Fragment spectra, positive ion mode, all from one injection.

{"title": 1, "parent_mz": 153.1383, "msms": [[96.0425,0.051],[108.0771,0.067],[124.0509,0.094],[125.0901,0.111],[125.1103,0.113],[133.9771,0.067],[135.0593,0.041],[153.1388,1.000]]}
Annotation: Tentative composition C9H17N2+. Retention 319 s.

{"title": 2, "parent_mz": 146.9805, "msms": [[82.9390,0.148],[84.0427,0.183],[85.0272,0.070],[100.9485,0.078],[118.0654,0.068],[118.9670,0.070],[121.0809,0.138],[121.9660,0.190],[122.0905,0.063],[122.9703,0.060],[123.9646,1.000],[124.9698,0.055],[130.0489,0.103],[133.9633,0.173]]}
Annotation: Reads as inorganic or metal-containing ion. (p = 0.80). Retention 321 s.

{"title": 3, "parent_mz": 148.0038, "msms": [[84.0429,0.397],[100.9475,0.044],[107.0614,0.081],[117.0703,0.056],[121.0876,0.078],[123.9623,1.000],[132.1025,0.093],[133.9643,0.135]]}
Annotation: Reads as inorganic or metal-containing ion. This scan alone may not settle the call. (p = 0.69). Retention 313 s.

{"title": 4, "parent_mz": 247.1668, "msms": [[83.0585,0.068],[87.0467,0.032],[89.0665,0.028],[93.0663,0.030],[94.0300,0.038],[115.0530,0.030],[123.0540,0.067],[124.0557,0.043],[124.0868,1.000,"C6H10N3+"],[124.9963,0.027],[125.0866,0.132],[127.0743,0.028],[128.0570,0.046],[145.0900,0.044],[148.0861,0.173,"C8H10N3+ loss of C4H9N3"],[165.1090,0.044],[177.1514,0.029],[189.1158,0.056],[206.1363,0.079],[229.0372,0.044],[247.1642,0.058,"C12H19N6+ (precursor)"]]}
Annotation: Ion formula C12H19N6+; adduct and structure open. This scan alone may not settle the call. (p = 0.95). Retention 304 s.

{"title": 5, "parent_mz": 537.5354, "msms": [[281.2971,0.127,"C18H37N2+"],[282.2791,1.000,"C18H36NO+"],[283.2808,0.199],[299.3036,0.072,"C18H39N2O+"],[537.5344,0.030,"C34H69N2O2+ (precursor)"]]}
Annotation: Tentatively N-[2-(hexadecanoylamino)ethyl]hexadecanamide, CCCCCCCCCCCCCCCC(=O)NCCNC(=O)CCCCCCCCCCCCCCC or a related isomer (C34H68N2O2, [M+H]+). (p = 0.68). Retention 315 s.
Candidates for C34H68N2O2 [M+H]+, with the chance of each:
- N-[2-(hexadecanoylamino)ethyl]hexadecanamide, CCCCCCCCCCCCCCCC(=O)NCCNC(=O)CCCCCCCCCCCCCCC (0.68)
- other (0.32)

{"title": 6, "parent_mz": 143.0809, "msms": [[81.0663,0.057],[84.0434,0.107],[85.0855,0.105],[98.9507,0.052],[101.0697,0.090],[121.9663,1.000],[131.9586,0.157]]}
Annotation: Tentative composition C6H11N2O2+. Much of the strong signal is not assigned to this ion. Retention 301 s.

{"title": 7, "parent_mz": 166.0977, "msms": [[83.0595,0.177,"C4H7N2+ loss of C4H5NO"],[84.0462,0.237],[107.0598,0.049,"C6H7N2+ loss of C2H5NO"],[109.0485,0.067],[111.0879,0.031],[120.0835,0.065],[124.0870,1.000,"C6H10N3+ loss of C2H2O"],[125.0695,0.055],[125.0908,0.069],[132.0665,0.035],[135.0118,0.029],[148.0855,0.038],[166.0987,0.172,"C8H12N3O+ (precursor)"]]}
Annotation: Likely formula C8H11N3O ([M+H]+, ion C8H12N3O+). This scan alone may not settle the call. (p = 0.85). Retention 324 s.

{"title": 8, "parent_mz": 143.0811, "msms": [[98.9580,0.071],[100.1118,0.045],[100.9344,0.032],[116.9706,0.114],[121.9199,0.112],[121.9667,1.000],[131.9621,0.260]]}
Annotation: Reads as inorganic or metal-containing ion. (p = 0.80). Retention 349 s.

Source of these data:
Species: Mus musculus
Instrument: maXis
Sample: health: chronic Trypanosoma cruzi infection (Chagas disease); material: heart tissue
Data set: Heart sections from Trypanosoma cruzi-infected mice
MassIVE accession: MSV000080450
